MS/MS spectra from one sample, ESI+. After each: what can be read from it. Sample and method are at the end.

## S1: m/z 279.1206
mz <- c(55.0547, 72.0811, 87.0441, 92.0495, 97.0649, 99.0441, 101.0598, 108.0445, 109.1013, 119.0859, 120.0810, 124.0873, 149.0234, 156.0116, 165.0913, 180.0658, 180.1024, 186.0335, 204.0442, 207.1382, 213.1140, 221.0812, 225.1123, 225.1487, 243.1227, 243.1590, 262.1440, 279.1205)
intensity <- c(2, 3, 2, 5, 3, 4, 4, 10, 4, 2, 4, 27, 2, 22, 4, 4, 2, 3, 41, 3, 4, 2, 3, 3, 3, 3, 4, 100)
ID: Ion formula probably C13H20NaO5+. Another ion of the same compound would help confirm this. Retention time: 144 s.

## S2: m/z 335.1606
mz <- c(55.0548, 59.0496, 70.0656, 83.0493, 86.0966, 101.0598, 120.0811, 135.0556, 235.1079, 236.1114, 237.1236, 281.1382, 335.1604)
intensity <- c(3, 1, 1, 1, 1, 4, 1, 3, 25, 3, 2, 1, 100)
assignment <- c("C4H7+", NA, NA, "C5H7O+", NA, "C5H9O2+", NA, "C7H7N2O+", "C12H15N2O3+", NA, "C12H17N2O3+", NA, "C17H23N2O5+ precursor")
ID: Ion formula probably C17H23N2O5+. This scan alone may not settle the call. Confidence 0.84. Retention time: 144 s.

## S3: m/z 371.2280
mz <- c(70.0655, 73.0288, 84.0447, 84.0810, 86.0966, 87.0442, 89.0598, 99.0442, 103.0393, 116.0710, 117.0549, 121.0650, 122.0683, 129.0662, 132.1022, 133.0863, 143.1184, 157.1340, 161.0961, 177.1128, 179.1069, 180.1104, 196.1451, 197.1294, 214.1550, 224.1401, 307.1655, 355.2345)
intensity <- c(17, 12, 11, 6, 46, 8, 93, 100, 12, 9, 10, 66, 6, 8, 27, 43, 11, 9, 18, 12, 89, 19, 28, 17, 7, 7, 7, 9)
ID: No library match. No formula scored well. Low-mass fragments fit 157.1340 C8H17N2O+, 143.1184 C7H15N2O+, 133.0863 C6H13O3+, 132.1022 C6H14NO2+, 129.0662 C5H9N2O2+, 121.0650 C8H9O+, 117.0549 C5H9O3+, 116.0710 C5H10NO2+, 103.0393 C4H7O3+, 99.0442 C5H7O2+, 89.0598 C4H9O2+, 87.0442 C4H7O2+, 86.0966 C5H12N+, 84.0810 C5H10N+, 84.0447 C4H6NO+, 73.0288 C3H5O2+, 70.0655 C4H8N+. Commonly read as 133.0863 (polyethylene glycol unit), 89.0598 (polyethylene glycol unit), 86.0966 (leucine or isoleucine immonium), though other structures fit. Retention time: 145 s.

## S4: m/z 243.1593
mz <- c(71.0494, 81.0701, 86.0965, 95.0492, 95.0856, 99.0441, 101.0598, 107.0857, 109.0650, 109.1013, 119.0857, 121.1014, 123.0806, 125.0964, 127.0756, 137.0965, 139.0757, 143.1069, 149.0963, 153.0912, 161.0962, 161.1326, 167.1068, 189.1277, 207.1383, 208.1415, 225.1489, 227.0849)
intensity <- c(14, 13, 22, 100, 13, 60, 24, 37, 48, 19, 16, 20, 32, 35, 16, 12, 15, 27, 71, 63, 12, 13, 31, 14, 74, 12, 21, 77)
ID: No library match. No formula scored well. Losses from the precursor: H2O to 225.1489, 2 H2O to 207.1383, 3 H2O to 189.1277. Low-mass fragments fit 143.1069 C8H15O2+, 139.0757 C8H11O2+, 137.0965 C9H13O+, 127.0756 C7H11O2+, 125.0964 C8H13O+, 123.0806 C8H11O+, 121.1014 C9H13+, 109.1013 C8H13+, 109.0650 C7H9O+, 107.0857 C8H11+, 101.0598 C5H9O2+, 99.0441 C5H7O2+, 95.0856 C7H11+, 95.0492 C6H7O+, 86.0965 C5H12N+, 81.0701 C6H9+, 71.0494 C4H7O+. Commonly read as 86.0965 (leucine or isoleucine immonium), though other structures fit. Retention time: 146 s.

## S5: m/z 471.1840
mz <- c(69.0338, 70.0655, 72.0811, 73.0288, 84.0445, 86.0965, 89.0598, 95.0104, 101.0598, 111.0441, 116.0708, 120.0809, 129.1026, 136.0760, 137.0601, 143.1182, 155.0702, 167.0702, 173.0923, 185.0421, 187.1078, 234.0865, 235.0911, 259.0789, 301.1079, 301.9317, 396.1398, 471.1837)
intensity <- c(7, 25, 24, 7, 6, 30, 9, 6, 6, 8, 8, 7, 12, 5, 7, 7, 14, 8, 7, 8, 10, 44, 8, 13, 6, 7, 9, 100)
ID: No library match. Tentative formulas, best first: C18H27N6O9+, score 0.15. Low-mass fragments fit 173.0923 C7H13N2O3+, 155.0702 C8H11O3+, 143.1182 C7H15N2O+, 137.0601 C8H9O2+, 136.0760 C8H10NO+, 129.1026 C6H13N2O+, 120.0809 C8H10N+, 116.0708 C5H10NO2+, 111.0441 C6H7O2+, 101.0598 C5H9O2+, 89.0598 C4H9O2+, 86.0965 C5H12N+, 84.0445 C4H6NO+, 73.0288 C3H5O2+, 72.0811 C4H10N+, 70.0655 C4H8N+, 69.0338 C4H5O+. Commonly read as 120.0809 (phenylalanine immonium), 89.0598 (polyethylene glycol unit), 86.0965 (leucine or isoleucine immonium), though other structures fit. Retention time: 146 s.

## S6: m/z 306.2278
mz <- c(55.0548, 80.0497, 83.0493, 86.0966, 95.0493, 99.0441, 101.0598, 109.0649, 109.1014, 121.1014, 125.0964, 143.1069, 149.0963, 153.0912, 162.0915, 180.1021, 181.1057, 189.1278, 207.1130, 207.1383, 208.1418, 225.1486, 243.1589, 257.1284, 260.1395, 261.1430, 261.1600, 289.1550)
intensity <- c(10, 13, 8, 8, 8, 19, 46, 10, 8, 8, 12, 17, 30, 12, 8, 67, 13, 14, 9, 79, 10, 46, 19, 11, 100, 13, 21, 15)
assignment <- c("C4H7+", NA, "C5H7O+", NA, "C6H7O+", "C5H7O2+", "C5H9O2+", "C7H9O+", "C8H13+", "C9H13+", "C8H13O+", "C8H15O2+", "C10H13O+", "C9H13O2+", "C10H12NO+", NA, NA, "C13H17O+", NA, "C13H19O2+", NA, "C13H21O3+", "C13H23O4+", NA, NA, NA, NA, NA)
ID: Likely formula C15H28O5 ([M+NH4]+, ion C15H32NO5+). This scan alone may not settle the call. Confidence 0.73. Retention time: 147 s.

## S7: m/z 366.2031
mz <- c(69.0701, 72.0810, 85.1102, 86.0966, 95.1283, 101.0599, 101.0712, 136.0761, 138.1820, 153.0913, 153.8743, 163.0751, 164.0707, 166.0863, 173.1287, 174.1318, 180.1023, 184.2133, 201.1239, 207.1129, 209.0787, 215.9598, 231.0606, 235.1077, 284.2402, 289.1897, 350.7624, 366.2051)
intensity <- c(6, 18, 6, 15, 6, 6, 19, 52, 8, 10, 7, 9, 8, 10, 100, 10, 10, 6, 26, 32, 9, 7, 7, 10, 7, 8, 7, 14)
assignment <- c("C5H9+", "C4H10N+", NA, "C5H12N+", NA, "C5H9O2+", "C4H9N2O+", "C8H10NO+", NA, "C9H13O2+", NA, "C10H11O2+", "C9H10NO2+", "C9H12NO2+", "C8H17N2O2+", NA, "C10H14NO2+", NA, "C9H17N2O3+", "C11H15N2O2+", NA, NA, NA, "C12H15N2O3+", NA, NA, NA, "C18H28N3O5+ precursor")
ID: Likely formula C18H27N3O5 ([M+H]+, ion C18H28N3O5+). Confidence 0.84. Retention time: 148 s.
Candidates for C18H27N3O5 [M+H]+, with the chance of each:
- Ser-Leu-Phe, CC(C)CC(NC(=O)C(N)CO)C(=O)NC(Cc1ccccc1)C(=O)O 0.32
- Ser-Ile-Phe, CCC(C)C(NC(=O)C(N)CO)C(=O)NC(Cc1ccccc1)C(=O)O 0.06
- Ala-Tyr-Leu, CC(C)CC(NC(=O)C(Cc1ccc(O)cc1)NC(=O)C(C)N)C(=O)O 0.04
- not listed 0.58

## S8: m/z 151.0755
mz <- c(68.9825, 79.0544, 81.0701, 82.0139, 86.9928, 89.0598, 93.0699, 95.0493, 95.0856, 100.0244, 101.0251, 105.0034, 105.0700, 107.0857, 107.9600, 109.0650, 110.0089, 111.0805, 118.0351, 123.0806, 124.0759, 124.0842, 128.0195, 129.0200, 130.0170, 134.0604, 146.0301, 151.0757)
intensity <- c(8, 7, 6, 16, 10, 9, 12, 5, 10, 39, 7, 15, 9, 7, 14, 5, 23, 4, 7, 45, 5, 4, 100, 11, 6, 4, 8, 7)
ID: The ion is C9H11O2+. Some main peaks are unassigned, so the spectrum may be mixed. Retention time: 149 s.

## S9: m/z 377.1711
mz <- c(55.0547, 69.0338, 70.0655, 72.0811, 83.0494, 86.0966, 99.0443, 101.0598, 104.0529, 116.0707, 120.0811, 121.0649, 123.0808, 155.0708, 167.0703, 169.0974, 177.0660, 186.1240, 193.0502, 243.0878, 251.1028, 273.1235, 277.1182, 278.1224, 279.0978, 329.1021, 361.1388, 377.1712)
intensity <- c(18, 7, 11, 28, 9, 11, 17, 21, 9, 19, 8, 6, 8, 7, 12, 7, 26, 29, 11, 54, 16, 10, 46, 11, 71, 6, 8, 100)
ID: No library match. No formula scored well. Low-mass fragments fit 169.0974 C8H13N2O2+, 155.0708 C8H11O3+, 123.0808 C8H11O+, 121.0649 C8H9O+, 120.0811 C8H10N+, 116.0707 C5H10NO2+, 101.0598 C5H9O2+, 99.0443 C5H7O2+, 86.0966 C5H12N+, 83.0494 C5H7O+, 72.0811 C4H10N+, 70.0655 C4H8N+, 69.0338 C4H5O+, 55.0547 C4H7+. Commonly read as 86.0966 (leucine or isoleucine immonium), 70.0655 (proline immonium), though other structures fit. Retention time: 149 s.

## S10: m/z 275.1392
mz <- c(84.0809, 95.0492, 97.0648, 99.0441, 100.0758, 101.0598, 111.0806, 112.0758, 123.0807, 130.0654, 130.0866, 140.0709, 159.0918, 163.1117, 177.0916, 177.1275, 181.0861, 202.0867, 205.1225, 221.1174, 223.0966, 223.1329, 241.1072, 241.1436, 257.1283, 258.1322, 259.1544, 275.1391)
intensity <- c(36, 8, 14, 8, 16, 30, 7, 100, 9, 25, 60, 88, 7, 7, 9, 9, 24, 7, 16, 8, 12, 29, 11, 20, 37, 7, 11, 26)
assignment <- c("C5H10N+", "C6H7O+", "C6H9O+", "C5H7O2+", "C5H10NO+", "C5H9O2+", "C7H11O+", "C6H10NO+", "C8H11O+", "C9H8N+", "C6H12NO2+", "C7H10NO2+", "C10H11N2+", "C11H15O+", "C11H13O2+", "C12H17O+", "C10H13O3+", "C12H12NO2+", "C13H17O2+", "C13H17O3+", NA, NA, NA, NA, "C15H17N2O2+", NA, NA, "C15H19N2O3+ precursor")
ID: Likely formula C15H18N2O3 ([M+H]+, ion C15H19N2O3+). This scan alone may not settle the call. Confidence 0.90. Retention time: 150 s.

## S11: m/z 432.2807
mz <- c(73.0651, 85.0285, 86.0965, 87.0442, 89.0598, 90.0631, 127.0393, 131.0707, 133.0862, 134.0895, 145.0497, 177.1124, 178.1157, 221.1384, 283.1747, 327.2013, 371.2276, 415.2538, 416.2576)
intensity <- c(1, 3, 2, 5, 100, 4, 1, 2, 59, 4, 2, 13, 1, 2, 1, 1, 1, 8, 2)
assignment <- c(NA, NA, NA, "C4H7O2+", "C4H9O2+ (piece *CCOCCO)", NA, NA, NA, "C6H13O3+ (piece *CCOCCOCCO)", NA, NA, "C8H17O4+ (piece *CCOCCOCCOCCO)", NA, NA, NA, NA, NA, "C18H39O10+", NA)
ID: Likely Nonaethylene glycol, OCCOCCOCCOCCOCCOCCOCCOCCOCCO (C18H38O10, [M+NH4]+). Likely class: Organooxygen compounds. Confidence 0.88. Retention time: 151 s.
Candidates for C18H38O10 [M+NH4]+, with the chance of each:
- Nonaethylene glycol, OCCOCCOCCOCCOCCOCCOCCOCCOCCO 0.88
- not listed 0.12

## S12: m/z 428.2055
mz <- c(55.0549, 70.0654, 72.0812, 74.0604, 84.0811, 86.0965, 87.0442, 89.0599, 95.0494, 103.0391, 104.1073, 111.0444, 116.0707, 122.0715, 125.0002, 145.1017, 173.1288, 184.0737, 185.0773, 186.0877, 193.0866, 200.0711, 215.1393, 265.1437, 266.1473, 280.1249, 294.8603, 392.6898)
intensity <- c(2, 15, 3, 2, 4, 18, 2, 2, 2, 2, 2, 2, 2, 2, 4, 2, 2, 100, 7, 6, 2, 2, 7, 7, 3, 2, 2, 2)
assignment <- c(NA, "C4H8N+", NA, NA, NA, "C5H12N+", NA, NA, NA, NA, NA, NA, NA, NA, "C2H6O4P+", NA, NA, "C5H15NO4P+", NA, NA, NA, NA, NA, "C15H21O4+", NA, NA, NA, NA)
ID: Tentatively the lipid LPC 9:1;O2 (C17H34NO9P, [M+H]+). Confidence 0.59. Retention time: 151 s.

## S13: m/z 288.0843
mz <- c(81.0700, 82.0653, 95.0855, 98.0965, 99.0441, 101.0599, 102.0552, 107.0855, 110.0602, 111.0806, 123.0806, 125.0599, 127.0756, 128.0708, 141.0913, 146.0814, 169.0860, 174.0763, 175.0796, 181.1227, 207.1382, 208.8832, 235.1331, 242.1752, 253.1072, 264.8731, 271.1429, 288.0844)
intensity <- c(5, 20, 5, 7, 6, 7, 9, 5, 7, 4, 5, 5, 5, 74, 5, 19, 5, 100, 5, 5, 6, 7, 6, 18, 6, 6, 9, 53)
assignment <- c("C6H9+", "C5H8N+", "C7H11+", "C6H12N+", "C5H7O2+", "C5H9O2+", "C4H8NO2+", "C8H11+", "C6H8NO+", "C7H11O+", "C8H11O+", "C7H9O2+", "C7H11O2+", "C6H10NO2+", "C8H13O2+", "C6H12NO3+", "C9H13O3+", "C7H12NO4+", NA, NA, NA, NA, NA, NA, NA, NA, NA, "C13H15NNaO5+ precursor")
ID: Likely N-Phenylacetylglutamic acid, O=C(O)CCC(NC(=O)Cc1ccccc1)C(=O)O (C13H15NO5, [M+Na]+). Another ion of the same compound would help confirm this. Confidence 0.80. Retention time: 153 s.

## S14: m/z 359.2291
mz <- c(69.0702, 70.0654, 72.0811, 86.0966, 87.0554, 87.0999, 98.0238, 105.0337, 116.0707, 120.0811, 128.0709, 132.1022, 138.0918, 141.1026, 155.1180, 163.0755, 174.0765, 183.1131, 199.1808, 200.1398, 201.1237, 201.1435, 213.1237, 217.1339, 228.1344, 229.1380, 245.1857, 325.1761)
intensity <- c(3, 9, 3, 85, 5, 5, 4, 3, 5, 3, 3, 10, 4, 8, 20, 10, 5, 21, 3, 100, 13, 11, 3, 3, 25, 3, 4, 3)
assignment <- c(NA, "C4H8N+", NA, "C5H12N+", "C3H7N2O+", NA, NA, NA, "C5H10NO2+", NA, NA, "C6H14NO2+", NA, "C7H13N2O+", "C8H15N2O+", "C10H11O2+", "C7H12NO4+", "C9H15N2O2+", NA, "C9H18N3O2+", "C9H17N2O3+", NA, NA, NA, "C10H18N3O3+", NA, NA, NA)
ID: Tentatively Asn-Leu-Ile, CCC(C)C(NC(=O)C(CC(C)C)NC(=O)C(N)CC(N)=O)C(=O)O or a related isomer (C16H30N4O5, [M+H]+). Confidence 0.52. Retention time: 153 s.

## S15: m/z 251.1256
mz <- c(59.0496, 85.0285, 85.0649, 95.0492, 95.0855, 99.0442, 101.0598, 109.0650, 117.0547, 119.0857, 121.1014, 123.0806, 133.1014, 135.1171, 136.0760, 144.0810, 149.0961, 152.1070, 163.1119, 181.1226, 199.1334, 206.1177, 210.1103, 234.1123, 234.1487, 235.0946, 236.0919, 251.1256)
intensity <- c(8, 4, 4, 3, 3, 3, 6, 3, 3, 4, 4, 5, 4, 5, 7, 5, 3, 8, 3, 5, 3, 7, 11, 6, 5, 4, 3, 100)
assignment <- c("C3H7O+", "C4H5O2+", "C5H9O+", "C6H7O+", "C7H11+", "C5H7O2+", "C5H9O2+", "C7H9O+", "C5H9O3+", "C9H11+", "C9H13+", "C8H11O+", "C10H13+", "C10H15+", NA, NA, "C10H13O+", NA, "C11H15O+", "C11H17O2+", "C11H19O3+", NA, NA, NA, NA, "C11H16NaO4+", NA, "C12H20NaO4+ precursor")
ID: Likely formula C12H20O4 ([M+Na]+, ion C12H20NaO4+). This scan alone may not settle the call. Confidence 0.74. Retention time: 154 s.

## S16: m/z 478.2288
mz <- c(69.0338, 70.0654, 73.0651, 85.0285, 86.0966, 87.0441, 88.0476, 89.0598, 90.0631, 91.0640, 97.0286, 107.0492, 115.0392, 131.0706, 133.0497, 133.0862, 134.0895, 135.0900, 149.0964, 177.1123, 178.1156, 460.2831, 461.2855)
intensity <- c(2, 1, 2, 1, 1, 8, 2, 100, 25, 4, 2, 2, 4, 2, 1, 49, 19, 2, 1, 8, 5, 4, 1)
assignment <- c(NA, NA, NA, NA, NA, "C4H7O2+", NA, "C4H9O2+", NA, NA, NA, NA, NA, NA, NA, "C6H13O3+", NA, NA, NA, "C8H17O4+", NA, NA, NA)
ID: Tentatively CC(CCc1ccc(O)cc1)OC1OC(COC2OCC(O)(CO)C2O)C(O)C(O)C1O or a related isomer (C21H32O11, [M+NH4]+). Confidence 0.69. Retention time: 154 s.
Candidates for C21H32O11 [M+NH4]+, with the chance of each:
- CC(CCc1ccc(O)cc1)OC1OC(COC2OCC(O)(CO)C2O)C(O)C(O)C1O 0.21
- not listed 0.79

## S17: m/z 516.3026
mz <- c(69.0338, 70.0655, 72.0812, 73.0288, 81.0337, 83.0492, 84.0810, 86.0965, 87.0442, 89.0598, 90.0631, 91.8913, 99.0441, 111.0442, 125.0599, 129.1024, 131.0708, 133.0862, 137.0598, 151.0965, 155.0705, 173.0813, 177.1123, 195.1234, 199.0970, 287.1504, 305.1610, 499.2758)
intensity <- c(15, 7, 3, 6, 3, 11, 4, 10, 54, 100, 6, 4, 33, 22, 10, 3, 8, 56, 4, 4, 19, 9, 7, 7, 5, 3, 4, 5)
assignment <- c("C4H5O+", NA, NA, "C3H5O2+", NA, "C5H7O+", NA, NA, "C4H7O2+", "C4H9O2+", NA, NA, "C5H7O2+", "C6H7O2+", "C7H9O2+", NA, "C6H11O3+", "C6H13O3+", "C8H9O2+", "C6H15O4+", "C8H11O3+", "C8H13O4+", "C8H17O4+", "C8H19O5+", "C10H15O4+", NA, NA, "C22H43O12+")
ID: Ion formula probably C22H46NO12+. Confidence 0.69. Retention time: 155 s.
Candidates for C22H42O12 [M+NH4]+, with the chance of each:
- OCCOCCOCCOCCOC1COC2C(OCCOCCOCCOCCO)COC12 0.28
- O=C(CCCCC(=O)OCCOCCOCCOCCO)OCCOCCOCCOCCO 0.06
- OCCOCCOCCOCCOCCOC1COC2C(OCCOCCOCCO)COC12 (in silico) 0.03
- not listed 0.63

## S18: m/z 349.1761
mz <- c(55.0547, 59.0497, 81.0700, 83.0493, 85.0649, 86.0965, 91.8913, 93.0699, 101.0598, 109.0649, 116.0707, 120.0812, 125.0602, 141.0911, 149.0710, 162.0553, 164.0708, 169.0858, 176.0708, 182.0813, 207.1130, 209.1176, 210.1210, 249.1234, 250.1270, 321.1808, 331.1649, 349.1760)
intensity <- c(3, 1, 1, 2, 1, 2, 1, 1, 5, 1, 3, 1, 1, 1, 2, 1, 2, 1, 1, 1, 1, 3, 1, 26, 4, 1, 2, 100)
assignment <- c("C4H7+", NA, "C6H9+", "C5H7O+", "C5H9O+", "C5H12N+", NA, NA, "C5H9O2+", NA, "C5H10NO2+", NA, NA, NA, "C8H9N2O+", NA, "C9H10NO2+", NA, "C10H10NO2+", NA, "C11H15N2O2+", "C12H17O3+", NA, "C13H17N2O3+", NA, "C17H25N2O4+", "C18H23N2O4+", "C18H25N2O5+ precursor")
ID: Likely formula C18H24N2O5 ([M+H]+, ion C18H25N2O5+). This scan alone may not settle the call. Confidence 0.77. Retention time: 155 s.

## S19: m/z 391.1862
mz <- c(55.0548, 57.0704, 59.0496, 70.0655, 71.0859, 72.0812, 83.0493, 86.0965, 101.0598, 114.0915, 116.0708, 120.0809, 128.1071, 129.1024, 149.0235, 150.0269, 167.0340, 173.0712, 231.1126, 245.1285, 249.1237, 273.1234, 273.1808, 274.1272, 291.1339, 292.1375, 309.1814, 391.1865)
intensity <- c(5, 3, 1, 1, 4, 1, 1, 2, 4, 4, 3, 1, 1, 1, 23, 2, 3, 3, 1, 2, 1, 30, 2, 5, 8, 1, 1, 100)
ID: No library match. Tentative formulas, best first: C20H27N2O6+, score 0.59. Assuming C20H27N2O6+: fragments: 291.1339 C15H19N2O4+, 273.1234 C15H17N2O3+, 245.1285 C14H17N2O2+, 173.0712 C10H9N2O+, 167.0340 C8H7O4+, 149.0235 C8H5O3+, 128.1071 C7H14NO+, 120.0809 C8H10N+, 116.0708 C5H10NO2+, 114.0915 C6H12NO+, 101.0598 C5H9O2+, 86.0965 C5H12N+, 83.0493 C5H7O+, 72.0812 C4H10N+, 71.0859 C5H11+, 70.0655 C4H8N+, 57.0704 C4H9+, 55.0548 C4H7+. Retention time: 155 s.

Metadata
Organism: Homo sapiens
MS platform: Q Exactive
Study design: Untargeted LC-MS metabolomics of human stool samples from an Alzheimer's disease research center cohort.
Material: stool
Project: U19 Stanford ADRC Samples
MassIVE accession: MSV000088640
